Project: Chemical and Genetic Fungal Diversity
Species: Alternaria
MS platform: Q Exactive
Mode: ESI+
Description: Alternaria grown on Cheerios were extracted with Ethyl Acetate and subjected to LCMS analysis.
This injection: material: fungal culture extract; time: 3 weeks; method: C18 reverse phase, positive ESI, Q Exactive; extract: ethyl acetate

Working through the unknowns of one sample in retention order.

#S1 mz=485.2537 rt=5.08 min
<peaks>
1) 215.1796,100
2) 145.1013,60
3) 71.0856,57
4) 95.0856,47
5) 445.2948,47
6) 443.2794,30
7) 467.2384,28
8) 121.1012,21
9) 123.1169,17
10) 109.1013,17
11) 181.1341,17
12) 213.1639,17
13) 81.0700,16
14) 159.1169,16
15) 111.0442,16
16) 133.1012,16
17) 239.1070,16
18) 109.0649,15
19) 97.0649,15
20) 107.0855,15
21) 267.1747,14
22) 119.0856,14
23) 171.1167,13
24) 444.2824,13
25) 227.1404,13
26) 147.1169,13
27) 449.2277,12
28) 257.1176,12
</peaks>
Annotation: Best ion formula, uncertain: C28H37O7+.
Fragment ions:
267.1747 = C19H23O+
257.1176 = C16H17O3+
239.1070 = C16H15O2+
215.1796 = C16H23+
213.1639 = C16H21+
171.1167 = C13H15+
159.1169 = C12H15+
147.1169 = C11H15+
145.1013 = C11H13+
133.1012 = C10H13+
123.1169 = C9H15+
119.0856 = C9H11+
111.0442 = C6H7O2+
109.1013 = C8H13+
109.0649 = C7H9O+
107.0855 = C8H11+
97.0649 = C6H9O+
95.0856 = C7H11+
81.0700 = C6H9+
71.0856 = C5H11+

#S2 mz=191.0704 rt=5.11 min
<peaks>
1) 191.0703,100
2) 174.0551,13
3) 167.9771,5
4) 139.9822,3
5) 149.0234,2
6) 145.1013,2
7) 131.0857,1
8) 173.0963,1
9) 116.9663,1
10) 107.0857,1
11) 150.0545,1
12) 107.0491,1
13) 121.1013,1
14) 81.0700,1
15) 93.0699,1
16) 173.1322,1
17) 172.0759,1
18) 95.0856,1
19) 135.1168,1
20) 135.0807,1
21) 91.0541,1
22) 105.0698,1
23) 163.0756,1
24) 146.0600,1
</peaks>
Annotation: Likely calcium adduct ion: CaC5H15N2O3+.

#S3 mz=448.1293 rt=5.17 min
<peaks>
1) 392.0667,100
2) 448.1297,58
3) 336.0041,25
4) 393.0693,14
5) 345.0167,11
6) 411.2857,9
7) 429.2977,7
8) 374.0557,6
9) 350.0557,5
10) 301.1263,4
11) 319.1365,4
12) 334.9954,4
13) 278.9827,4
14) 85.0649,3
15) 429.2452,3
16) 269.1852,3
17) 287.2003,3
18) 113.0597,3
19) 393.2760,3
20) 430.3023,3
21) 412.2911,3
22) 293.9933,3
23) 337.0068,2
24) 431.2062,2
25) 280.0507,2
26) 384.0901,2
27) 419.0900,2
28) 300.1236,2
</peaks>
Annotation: Reads as metal adduct ion.

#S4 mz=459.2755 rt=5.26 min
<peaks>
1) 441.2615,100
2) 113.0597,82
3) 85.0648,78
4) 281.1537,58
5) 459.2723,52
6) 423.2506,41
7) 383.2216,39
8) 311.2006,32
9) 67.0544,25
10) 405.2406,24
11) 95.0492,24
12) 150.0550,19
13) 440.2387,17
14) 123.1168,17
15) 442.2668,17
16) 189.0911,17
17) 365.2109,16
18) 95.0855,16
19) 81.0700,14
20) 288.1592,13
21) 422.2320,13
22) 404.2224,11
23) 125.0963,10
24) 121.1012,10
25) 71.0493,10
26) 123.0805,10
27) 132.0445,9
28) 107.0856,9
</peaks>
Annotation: Ion C27H39O6+, likely [M+H]+ of C27H38O6; structure open.
Fragment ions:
459.2723 = precursor
383.2216 = C24H31O4+ (loss of C3H8O2)
365.2109 = C24H29O3+ (loss of C3H10O3)
311.2006 = C21H27O2+
281.1537 = C19H21O2+
189.0911 = C12H13O2+
125.0963 = C8H13O+
123.1168 = C9H15+
123.0805 = C8H11O+
113.0597 = C6H9O2+
107.0856 = C8H11+
95.0855 = C7H11+
95.0492 = C6H7O+
85.0648 = C5H9O+
81.0700 = C6H9+
71.0493 = C4H7O+
67.0544 = C5H7+

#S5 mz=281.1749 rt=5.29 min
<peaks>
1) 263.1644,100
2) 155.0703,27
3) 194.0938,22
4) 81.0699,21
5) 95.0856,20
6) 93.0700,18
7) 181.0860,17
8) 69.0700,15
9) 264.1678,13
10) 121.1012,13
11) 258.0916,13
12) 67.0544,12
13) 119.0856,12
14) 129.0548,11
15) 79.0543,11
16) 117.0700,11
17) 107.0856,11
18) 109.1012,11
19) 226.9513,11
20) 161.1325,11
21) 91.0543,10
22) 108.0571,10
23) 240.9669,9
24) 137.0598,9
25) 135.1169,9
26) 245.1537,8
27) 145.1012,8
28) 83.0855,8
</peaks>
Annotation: [M+H]+ of C16H24O4, probably CC1CCCC=CC2CC(O)CC2C(O)C=CC(=O)O1.
Structure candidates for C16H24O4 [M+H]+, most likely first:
CC1CCCC=CC2CC(O)CC2C(O)C=CC(=O)O1 (0.78)
not listed (0.22)
Fragment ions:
263.1644 = C16H23O3+ (loss of H2O)
245.1537 = C16H21O2+ (loss of 2 H2O)
194.0938 = C11H14O3+•
181.0860 = C10H13O3+
161.1325 = C12H17+
155.0703 = C8H11O3+
145.1012 = C11H13+
137.0598 = C8H9O2+
135.1169 = C10H15+
129.0548 = C6H9O3+
119.0856 = C9H11+
117.0700 = C9H9+
109.1012 = C8H13+
108.0571 = C7H8O+•
107.0856 = C8H11+
95.0856 = C7H11+
93.0700 = C7H9+
91.0543 = C7H7+
83.0855 = C6H11+
81.0699 = C6H9+
79.0543 = C6H7+
69.0700 = C5H9+
67.0544 = C5H7+

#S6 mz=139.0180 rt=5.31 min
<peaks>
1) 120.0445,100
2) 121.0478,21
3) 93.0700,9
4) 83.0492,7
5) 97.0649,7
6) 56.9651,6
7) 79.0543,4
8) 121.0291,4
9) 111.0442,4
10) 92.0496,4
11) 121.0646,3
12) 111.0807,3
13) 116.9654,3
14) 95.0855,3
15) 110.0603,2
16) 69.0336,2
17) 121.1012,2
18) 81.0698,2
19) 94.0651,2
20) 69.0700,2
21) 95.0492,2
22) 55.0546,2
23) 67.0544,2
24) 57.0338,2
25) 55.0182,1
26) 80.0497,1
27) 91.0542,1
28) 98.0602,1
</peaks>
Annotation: Likely calcium adduct ion: CaC4H7N2O+. A better scan would help confirm this.

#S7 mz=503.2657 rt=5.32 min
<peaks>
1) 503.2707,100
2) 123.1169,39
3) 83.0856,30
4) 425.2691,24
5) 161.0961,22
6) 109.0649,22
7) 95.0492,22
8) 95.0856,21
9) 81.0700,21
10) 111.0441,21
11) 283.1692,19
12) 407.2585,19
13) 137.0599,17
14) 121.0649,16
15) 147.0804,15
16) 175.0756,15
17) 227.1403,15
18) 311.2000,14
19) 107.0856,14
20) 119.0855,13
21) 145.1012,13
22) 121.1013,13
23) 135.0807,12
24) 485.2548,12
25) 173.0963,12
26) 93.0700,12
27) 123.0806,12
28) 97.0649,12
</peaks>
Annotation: Precursor loses H2O to 485.2548. Low-mass fragments fit 145.1012 C11H13+, 137.0599 C8H9O2+, 135.0807 C9H11O+, 123.1169 C9H15+, 123.0806 C8H11O+, 121.0649 C8H9O+, 119.0855 C9H11+, 111.0441 C6H7O2+, 109.0649 C7H9O+, 107.0856 C8H11+, 97.0649 C6H9O+, 95.0856 C7H11+, 95.0492 C6H7O+, 93.0700 C7H9+, 83.0856 C6H11+, 81.0700 C6H9+. Ranked ion formulas (unconfirmed): C29H35N4O4+ (score 0.40, explains 96%). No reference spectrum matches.

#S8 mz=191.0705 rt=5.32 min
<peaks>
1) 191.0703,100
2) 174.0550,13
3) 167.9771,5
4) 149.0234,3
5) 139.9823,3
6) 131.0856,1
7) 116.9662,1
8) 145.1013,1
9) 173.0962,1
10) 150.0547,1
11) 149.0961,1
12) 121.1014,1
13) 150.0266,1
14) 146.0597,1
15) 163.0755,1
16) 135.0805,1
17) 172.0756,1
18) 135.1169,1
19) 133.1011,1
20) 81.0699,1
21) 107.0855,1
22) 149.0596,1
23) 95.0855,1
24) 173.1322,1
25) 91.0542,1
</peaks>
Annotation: Likely calcium adduct ion: CaC5H15N2O3+.

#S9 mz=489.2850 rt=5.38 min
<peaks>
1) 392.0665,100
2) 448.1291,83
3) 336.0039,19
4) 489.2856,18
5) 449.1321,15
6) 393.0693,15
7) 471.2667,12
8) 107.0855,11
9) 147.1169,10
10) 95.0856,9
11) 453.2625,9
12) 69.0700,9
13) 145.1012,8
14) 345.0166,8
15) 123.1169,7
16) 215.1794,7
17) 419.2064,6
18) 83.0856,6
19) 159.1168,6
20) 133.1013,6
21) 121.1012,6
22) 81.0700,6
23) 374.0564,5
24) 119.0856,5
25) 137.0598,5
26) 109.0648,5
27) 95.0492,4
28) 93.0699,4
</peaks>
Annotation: Ion formula C28H41O7+; adduct and structure open. A better scan would help confirm this. Much of the strong signal is not assigned to this ion.

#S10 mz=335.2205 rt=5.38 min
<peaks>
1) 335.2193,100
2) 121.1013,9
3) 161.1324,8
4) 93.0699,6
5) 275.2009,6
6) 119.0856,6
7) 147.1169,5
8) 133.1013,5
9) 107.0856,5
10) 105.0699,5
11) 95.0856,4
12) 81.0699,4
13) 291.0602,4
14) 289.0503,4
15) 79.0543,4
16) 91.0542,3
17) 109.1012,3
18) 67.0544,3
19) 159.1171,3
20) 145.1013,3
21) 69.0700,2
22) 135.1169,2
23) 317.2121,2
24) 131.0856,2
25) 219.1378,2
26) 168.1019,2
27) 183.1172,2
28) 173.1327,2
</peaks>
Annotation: Low-mass fragments fit 173.1327 C13H17+, 161.1324 C12H17+, 159.1171 C12H15+, 147.1169 C11H15+, 145.1013 C11H13+, 135.1169 C10H15+, 133.1013 C10H13+, 131.0856 C10H11+, 119.0856 C9H11+, 109.1012 C8H13+, 107.0856 C8H11+, 105.0699 C8H9+, 95.0856 C7H11+, 93.0699 C7H9+, 91.0542 C7H7+, 81.0699 C6H9+, 79.0543 C6H7+, 69.0700 C5H9+, 67.0544 C5H7+. No formula scored well. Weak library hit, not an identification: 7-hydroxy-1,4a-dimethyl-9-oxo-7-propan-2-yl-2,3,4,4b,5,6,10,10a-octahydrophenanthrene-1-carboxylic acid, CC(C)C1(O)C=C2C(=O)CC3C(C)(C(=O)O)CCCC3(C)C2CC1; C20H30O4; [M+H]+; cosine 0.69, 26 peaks.

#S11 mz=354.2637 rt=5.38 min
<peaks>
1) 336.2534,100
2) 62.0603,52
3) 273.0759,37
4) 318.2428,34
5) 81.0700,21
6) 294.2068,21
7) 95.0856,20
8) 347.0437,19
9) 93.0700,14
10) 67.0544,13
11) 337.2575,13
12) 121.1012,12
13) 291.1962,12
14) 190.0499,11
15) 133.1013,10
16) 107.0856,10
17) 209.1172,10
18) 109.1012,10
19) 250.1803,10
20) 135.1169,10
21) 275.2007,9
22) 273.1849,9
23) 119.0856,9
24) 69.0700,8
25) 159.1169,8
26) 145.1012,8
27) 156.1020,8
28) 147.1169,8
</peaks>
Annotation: Ion C20H36NO4+, likely [M+H]+ of C20H35NO4; structure open.
Fragment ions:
336.2534 = C20H34NO3+ (loss of H2O)
318.2428 = C20H32NO2+ (loss of 2 H2O)
294.2068 = C17H28NO3+ (loss of C3H8O)
291.1962 = C18H27O3+ (loss of C2H9NO)
275.2007 = C18H27O2+ (loss of C2H9NO2)
273.1849 = C18H25O2+ (loss of C2H11NO2)
250.1803 = C15H24NO2+
209.1172 = C12H17O3+
159.1169 = C12H15+
156.1020 = C8H14NO2+
147.1169 = C11H15+
145.1012 = C11H13+
135.1169 = C10H15+
133.1013 = C10H13+
119.0856 = C9H11+
109.1012 = C8H13+
107.0856 = C8H11+
95.0856 = C7H11+
93.0700 = C7H9+
81.0700 = C6H9+
69.0700 = C5H9+
67.0544 = C5H7+
62.0603 = C2H8NO+

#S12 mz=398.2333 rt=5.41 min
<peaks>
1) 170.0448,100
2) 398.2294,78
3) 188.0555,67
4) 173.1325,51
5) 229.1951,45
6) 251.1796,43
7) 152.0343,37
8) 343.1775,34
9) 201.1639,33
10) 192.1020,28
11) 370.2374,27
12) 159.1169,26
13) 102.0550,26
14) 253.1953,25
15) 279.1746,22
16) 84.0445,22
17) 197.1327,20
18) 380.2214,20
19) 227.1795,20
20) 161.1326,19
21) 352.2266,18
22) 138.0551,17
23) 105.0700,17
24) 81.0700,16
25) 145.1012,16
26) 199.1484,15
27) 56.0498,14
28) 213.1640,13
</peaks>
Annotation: Ion C24H32NO4+, likely [M+H]+ of C24H31NO4; structure open.
Structure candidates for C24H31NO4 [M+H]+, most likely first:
CC=CC=CC1C=CC2CC(C)C=CC2C1(C)C(O)=C1C(=O)NC(C(C)O)C1=O (in silico) (0.05)
Altercrasin E, CC=CC1C=C2C=CC3CC(C)CCC3C2(C)C(=O)C12C(=O)NC(C(C)O)C2=O (0.05)
not listed (0.90)
Fragment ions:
398.2294 = precursor
380.2214 = C24H30NO3+ (loss of H2O)
370.2374 = C23H32NO3+ (loss of CO)
352.2266 = C23H30NO2+ (loss of CH2O2)
343.1775 = C20H25NO4+•
279.1746 = C20H23O+
253.1953 = C19H25+
251.1796 = C19H23+
229.1951 = C17H25+
227.1795 = C17H23+
213.1640 = C16H21+
201.1639 = C15H21+
199.1484 = C15H19+
197.1327 = C15H17+
192.1020 = C11H14NO2+
173.1325 = C13H17+
170.0448 = C7H8NO4+
161.1326 = C12H17+
159.1169 = C12H15+
152.0343 = C7H6NO3+
145.1012 = C11H13+
138.0551 = C7H8NO2+
105.0700 = C8H9+
102.0550 = C4H8NO2+
84.0445 = C4H6NO+
81.0700 = C6H9+
56.0498 = C3H6N+

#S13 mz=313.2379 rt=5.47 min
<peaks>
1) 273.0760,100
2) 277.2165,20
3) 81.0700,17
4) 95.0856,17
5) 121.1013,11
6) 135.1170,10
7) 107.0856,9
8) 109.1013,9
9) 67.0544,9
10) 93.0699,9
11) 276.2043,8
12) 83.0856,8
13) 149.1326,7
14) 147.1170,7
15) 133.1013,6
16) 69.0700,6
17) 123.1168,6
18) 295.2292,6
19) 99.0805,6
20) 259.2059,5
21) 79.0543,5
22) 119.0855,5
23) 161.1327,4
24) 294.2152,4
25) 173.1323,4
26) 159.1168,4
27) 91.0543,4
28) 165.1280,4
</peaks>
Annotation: Ion formula C18H33O4+; adduct and structure open. Much of the strong signal is not assigned to this ion.

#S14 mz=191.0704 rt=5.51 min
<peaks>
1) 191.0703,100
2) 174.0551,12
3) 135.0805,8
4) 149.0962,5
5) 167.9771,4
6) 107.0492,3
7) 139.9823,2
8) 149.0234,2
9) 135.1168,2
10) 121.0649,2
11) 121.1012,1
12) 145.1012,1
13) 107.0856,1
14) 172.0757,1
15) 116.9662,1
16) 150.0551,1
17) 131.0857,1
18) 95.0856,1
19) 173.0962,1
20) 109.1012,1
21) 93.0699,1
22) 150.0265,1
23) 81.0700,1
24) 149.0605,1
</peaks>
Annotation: Likely calcium adduct ion: CaC5H15N2O3+.

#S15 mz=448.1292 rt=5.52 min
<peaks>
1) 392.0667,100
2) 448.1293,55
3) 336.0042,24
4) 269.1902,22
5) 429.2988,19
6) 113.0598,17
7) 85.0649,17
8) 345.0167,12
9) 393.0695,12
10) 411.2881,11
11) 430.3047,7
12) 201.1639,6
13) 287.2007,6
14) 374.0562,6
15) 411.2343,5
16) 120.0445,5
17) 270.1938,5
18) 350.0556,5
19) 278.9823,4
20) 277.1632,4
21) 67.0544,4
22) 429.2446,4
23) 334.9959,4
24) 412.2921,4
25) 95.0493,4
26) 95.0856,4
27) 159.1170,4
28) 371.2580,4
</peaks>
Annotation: Reads as metal adduct ion.

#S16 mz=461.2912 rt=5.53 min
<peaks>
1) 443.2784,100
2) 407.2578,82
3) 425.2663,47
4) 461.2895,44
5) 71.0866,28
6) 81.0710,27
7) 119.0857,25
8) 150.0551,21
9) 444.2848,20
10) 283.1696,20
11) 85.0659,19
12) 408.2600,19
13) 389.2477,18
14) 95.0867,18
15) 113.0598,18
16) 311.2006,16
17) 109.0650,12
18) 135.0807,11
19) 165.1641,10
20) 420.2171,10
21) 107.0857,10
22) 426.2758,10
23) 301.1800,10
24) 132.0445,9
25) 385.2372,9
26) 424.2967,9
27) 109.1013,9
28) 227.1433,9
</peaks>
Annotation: Ion formula C27H41O6+; adduct and structure open. A better scan would help confirm this.
Fragment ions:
461.2895 = precursor
443.2784 = C27H39O5+ (loss of H2O)
426.2758 = C27H38O4+•
407.2578 = C27H35O3+ (loss of 3 H2O)
389.2477 = C27H33O2+ (loss of H8O4)
385.2372 = C24H33O4+ (loss of C3H8O2)
311.2006 = C21H27O2+
301.1800 = C19H25O3+
283.1696 = C19H23O2+
227.1433 = C16H19O+
165.1641 = C12H21+
135.0807 = C9H11O+
119.0857 = C9H11+
113.0598 = C6H9O2+
109.1013 = C8H13+
109.0650 = C7H9O+
107.0857 = C8H11+

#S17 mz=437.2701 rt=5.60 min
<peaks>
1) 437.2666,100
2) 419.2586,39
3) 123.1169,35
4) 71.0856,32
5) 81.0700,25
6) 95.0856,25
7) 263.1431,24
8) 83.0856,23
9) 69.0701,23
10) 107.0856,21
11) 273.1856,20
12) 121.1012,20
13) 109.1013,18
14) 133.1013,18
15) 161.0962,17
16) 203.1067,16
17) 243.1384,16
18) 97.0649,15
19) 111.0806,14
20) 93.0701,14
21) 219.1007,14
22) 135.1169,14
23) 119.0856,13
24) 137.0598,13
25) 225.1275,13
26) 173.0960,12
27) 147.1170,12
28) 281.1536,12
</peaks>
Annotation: Best ion formula, uncertain: C28H37O4+. Possibly formed in the source.
Fragment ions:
437.2666 = precursor
419.2586 = C28H35O3+ (loss of H2O)
281.1536 = C19H21O2+
273.1856 = C18H25O2+
263.1431 = C19H19O+
243.1384 = C16H19O2+
225.1275 = C16H17O+
219.1007 = C13H15O3+
203.1067 = C13H15O2+
173.0960 = C12H13O+
161.0962 = C11H13O+
147.1170 = C11H15+
137.0598 = C8H9O2+
135.1169 = C10H15+
133.1013 = C10H13+
123.1169 = C9H15+
119.0856 = C9H11+
111.0806 = C7H11O+
109.1013 = C8H13+
107.0856 = C8H11+
97.0649 = C6H9O+
95.0856 = C7H11+
93.0701 = C7H9+
83.0856 = C6H11+
81.0700 = C6H9+
71.0856 = C5H11+
69.0701 = C5H9+

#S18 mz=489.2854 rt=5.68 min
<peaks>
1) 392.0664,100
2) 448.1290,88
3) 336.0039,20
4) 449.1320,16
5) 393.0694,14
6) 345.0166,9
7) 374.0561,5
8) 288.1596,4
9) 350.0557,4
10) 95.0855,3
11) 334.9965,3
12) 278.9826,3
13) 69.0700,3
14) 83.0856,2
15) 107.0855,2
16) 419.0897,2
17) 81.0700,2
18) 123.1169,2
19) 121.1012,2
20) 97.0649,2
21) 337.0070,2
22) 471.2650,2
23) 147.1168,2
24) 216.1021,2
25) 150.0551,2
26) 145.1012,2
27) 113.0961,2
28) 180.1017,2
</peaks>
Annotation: Ion formula C28H41O7+; adduct and structure open. A better scan would help confirm this. Much of the strong signal is not assigned to this ion.

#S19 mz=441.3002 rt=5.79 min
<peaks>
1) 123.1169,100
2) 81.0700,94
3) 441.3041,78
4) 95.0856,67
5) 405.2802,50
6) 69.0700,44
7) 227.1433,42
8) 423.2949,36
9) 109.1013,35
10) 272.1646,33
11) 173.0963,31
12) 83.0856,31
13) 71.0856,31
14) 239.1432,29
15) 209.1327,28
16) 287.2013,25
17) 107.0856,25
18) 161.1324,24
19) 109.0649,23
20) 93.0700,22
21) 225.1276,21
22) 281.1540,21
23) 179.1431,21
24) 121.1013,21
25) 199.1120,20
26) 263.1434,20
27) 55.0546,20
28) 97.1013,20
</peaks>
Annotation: Precursor loses 2 H2O to 405.2802. Ranked ion formulas (unconfirmed): C28H41O4+ (score 0.86, explains 90%). If C28H41O4+: assigned ions: 405.2802 C28H37O2+, 287.2013 C19H27O2+, 281.1540 C19H21O2+, 239.1432 C17H19O+, 227.1433 C16H19O+, 225.1276 C16H17O+, 209.1327 C16H17+, 199.1120 C14H15O+, 179.1431 C12H19O+, 173.0963 C12H13O+, 161.1324 C12H17+, 123.1169 C9H15+, 109.1013 C8H13+, 109.0649 C7H9O+, 107.0856 C8H11+, 97.1013 C7H13+, 95.0856 C7H11+, 93.0700 C7H9+, 83.0856 C6H11+, 81.0700 C6H9+, 71.0856 C5H11+, 69.0700 C5H9+, 55.0546 C4H7+. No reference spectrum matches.
